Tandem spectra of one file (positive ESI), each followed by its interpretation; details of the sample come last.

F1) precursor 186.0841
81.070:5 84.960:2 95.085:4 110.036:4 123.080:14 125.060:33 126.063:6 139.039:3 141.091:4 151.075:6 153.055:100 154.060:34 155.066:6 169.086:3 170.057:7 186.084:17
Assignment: Likely 3,4,5-Trimethoxyphenol, COc1cc(O)cc(OC)c1OC or a close isomer (C9H12O4, [M+H]+). The selected precursor is its M+1 isotope peak. Retention 1.9 min.

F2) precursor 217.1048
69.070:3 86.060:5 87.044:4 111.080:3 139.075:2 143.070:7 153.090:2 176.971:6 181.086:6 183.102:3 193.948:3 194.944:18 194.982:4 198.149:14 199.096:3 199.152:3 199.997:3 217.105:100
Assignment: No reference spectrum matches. Formula: undetermined. By mass alone: 143.070 C7H11O3+, 86.060 C4H8NO+. Retention 1.9 min.

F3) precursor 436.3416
57.070:14[C4H9+] 71.085:23[C5H11+] 113.132:3 133.065:19[C9H9O+] 137.060:22[C8H9O2+] 149.023:100[C8H5O3+] 150.027:4 165.091:22[C10H13O2+] 167.034:25[C8H7O4+] 183.102:11[C10H15O3+] 185.080:5[C9H13O4+] 217.995:3 257.138:25 258.142:3 304.141:4 354.254:3 369.117:20 395.133:4
Assignment: Composition C26H46NO4+; not identified further. Likely class: Benzene and substituted derivatives. A better scan would help confirm this. Retention 1.9 min.

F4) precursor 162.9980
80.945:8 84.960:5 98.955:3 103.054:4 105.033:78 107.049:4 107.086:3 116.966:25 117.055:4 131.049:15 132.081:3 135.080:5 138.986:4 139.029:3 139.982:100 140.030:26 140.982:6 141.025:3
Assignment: Reads as inorganic or metal-containing ion. A better scan would help confirm this. Retention 1.9 min.

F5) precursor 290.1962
123.044:45[C7H7O2+] 139.039:100[C7H7O3+] 147.044:14[C9H7O2+] 154.123:8[C9H16NO+] 161.060:4 165.054:18 172.133:12[C9H18NO2+] 200.128:4[C10H18NO3+ loss of C4H10O2] 201.112:25[C10H17O4+ loss of C4H11NO] 207.064:7 218.138:9[C10H20NO4+ loss of C4H8O] 226.923:14 227.128:6[C12H19O4+ loss of C2H9NO] 249.075:4 256.940:4 267.035:4 267.883:6 290.197:22[precursor]
Assignment: Best ion formula, uncertain: C14H28NO5+. A better scan would help confirm this. Retention 2.0 min.

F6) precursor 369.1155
59.049:3[C3H7O+] 87.044:5[C4H7O2+] 89.060:3[C4H9O2+] 95.086:3[C7H11+] 113.060:2[C6H9O2+] 127.038:2 137.060:13[C8H9O2+] 140.068:10 164.984:3 167.070:10[C9H11O3+] 185.080:3[C9H13O4+] 221.130:2 318.896:3 327.194:2 328.882:3 351.141:4 351.179:3 369.113:100[precursor]
Assignment: Best ion formula, uncertain: C15H22NaO9+. A better scan would help confirm this. Retention 2.0 min.
Chance of each structure for C15H22O9 [M+Na]+: Deutzioside, CC1=COC(OC2OC(CO)C(O)C(O)C2O)C2C3OC3C(O)C12 0.09 | CC(=O)OCC1OC(OC(C)=O)C2OC(C)(C)OC2C1OC(C)=O 0.04 | other 0.87

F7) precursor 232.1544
81.070:66[C6H9+] 86.060:71[C4H8NO+] 105.033:66[C7H5O+] 111.080:37[C7H11O+] 118.050:80[C4H8NO3+] 167.951:87 168.946:61 169.086:38[C9H13O3+ loss of C2H9NO] 172.133:67[C9H18NO2+ loss of C2H4O2] 173.096:93 174.128:100 175.097:90[C8H15O4+ loss of C3H7N] 186.112:36[C9H16NO3+ loss of C2H6O] 186.148:69[C10H20NO2+ loss of CH2O2] 197.081:57 208.955:67 214.108:38 215.978:35
Assignment: Composition C11H22NO4+; not identified further. A better scan would help confirm this. Retention 2.0 min.

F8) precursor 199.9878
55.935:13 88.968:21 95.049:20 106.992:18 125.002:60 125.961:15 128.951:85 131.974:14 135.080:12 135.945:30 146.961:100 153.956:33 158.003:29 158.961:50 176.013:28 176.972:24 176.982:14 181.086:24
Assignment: Probably not a sample metabolite as such: iron adduct ion, FeC5H8N2O3+. Retention 2.0 min.

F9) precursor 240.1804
81.070:15[C6H9+] 89.060:100[C4H9O2+] 95.049:18[C6H7O+] 95.086:19[C7H11+] 99.044:29[C5H7O2+] 107.086:13[C8H11+] 109.065:14[C7H9O+] 133.086:47 135.080:16 153.091:15 155.070:13 163.075:16 181.050:23 181.086:33 195.123:71[C8H19O5+ loss of C2H7N] 199.997:15 205.122:16 223.095:13
Assignment: Ion C10H26NO5+, likely [M+NH4]+ of C10H22O5; structure open. A better scan would help confirm this. Retention 2.0 min.

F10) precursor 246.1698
81.070:20[C6H9+] 86.097:31 95.049:76[C6H7O+] 95.085:22[C7H11+] 99.044:81[C5H7O2+] 109.065:33[C7H9O+] 124.087:87 132.029:24 135.080:26[C9H11O+] 151.112:24[C10H15O+ loss of C2H9NO3] 153.091:98[C9H13O2+ loss of C3H11NO2] 169.122:40[C10H17O2+ loss of C2H7NO2] 176.971:27 183.102:37[C10H15O3+ loss of C2H9NO] 193.122:39[C12H17O2+ loss of 2 H2O + NH3] 204.928:100 211.133:87[C12H19O3+ loss of H2O + NH3] 222.938:36
Assignment: Composition C12H24NO4+; not identified further. Retention 2.0 min.

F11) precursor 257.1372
81.070:14[C6H9+] 95.086:16[C7H11+] 99.044:21[C5H7O2+] 105.070:11[C8H9+] 109.065:13[C7H9O+] 111.080:11[C7H11O+] 123.080:11[C8H11O+] 133.065:58[C9H9O+] 137.060:98[C8H9O2+] 140.068:100 141.091:11[C8H13O2+] 165.091:39[C10H13O2+ loss of C3H8O3] 183.101:18[C10H15O3+ loss of C3H6O2] 204.054:10 221.117:19[C13H17O3+ loss of 2 H2O] 234.952:79 239.126:23 257.136:54[precursor]
Assignment: Best ion formula, uncertain: C13H21O5+. Retention 2.0 min.
Chance of each structure for C13H20O5 [M+H]+: 2-[4-(3-Hydroxypropyl)-2-methoxyphenoxy]-1,3-propanediol, COc1cc(CCCO)ccc1OC(CO)CO 0.42 | other 0.58

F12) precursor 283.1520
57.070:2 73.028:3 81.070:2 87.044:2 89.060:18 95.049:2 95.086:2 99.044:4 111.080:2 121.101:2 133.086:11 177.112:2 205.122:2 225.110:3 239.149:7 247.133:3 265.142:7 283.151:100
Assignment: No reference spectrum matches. Formula: undetermined. Losses from the precursor: H2O to 265.142. By mass alone: 133.086 C6H13O3+, 121.101 C9H13+, 111.080 C7H11O+, 99.044 C5H7O2+, 95.086 C7H11+, 95.049 C6H7O+, 89.060 C4H9O2+, 87.044 C4H7O2+, 81.070 C6H9+, 73.028 C3H5O2+, 57.070 C4H9+. Often a marker: 133.086 (polyethylene glycol unit), 89.060 (polyethylene glycol unit); isomers are possible. Retention 2.0 min.

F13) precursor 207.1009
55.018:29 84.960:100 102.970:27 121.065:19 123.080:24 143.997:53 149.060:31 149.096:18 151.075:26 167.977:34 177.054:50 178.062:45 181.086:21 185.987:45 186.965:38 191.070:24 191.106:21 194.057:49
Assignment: Ion C12H15O3+, likely [M+H]+ of C12H14O3; structure open. Retention 2.1 min.

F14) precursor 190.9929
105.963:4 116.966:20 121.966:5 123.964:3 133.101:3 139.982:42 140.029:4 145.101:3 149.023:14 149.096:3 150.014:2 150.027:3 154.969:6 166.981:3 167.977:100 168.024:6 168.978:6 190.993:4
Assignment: Reads as inorganic or metal-containing ion. Retention 2.1 min.

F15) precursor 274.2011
58.065:23 95.049:38[C6H7O+] 95.085:15[C7H11+] 97.065:18[C6H9O+] 99.044:33[C5H7O2+] 109.065:16[C7H9O+] 151.112:13 153.091:85 169.122:16[C10H17O2+] 193.122:11[C12H17O2+ loss of C2H11NO2] 210.951:25 211.133:100[C12H19O3+ loss of C2H9NO] 228.961:16 229.143:11[C12H21O4+ loss of C2H7N] 231.081:11 233.079:13 257.060:17 274.201:83[precursor]
Assignment: Best ion formula, uncertain: C14H28NO4+. Retention 2.1 min.

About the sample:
Source given for the study: built environment
Acquired on: Q Exactive
Setting: office building
Method: C18 positive ESI Q Exactive Plus
Surface location: flag
Material: metal surface swab
Extract: 50% ethanol
Dataset: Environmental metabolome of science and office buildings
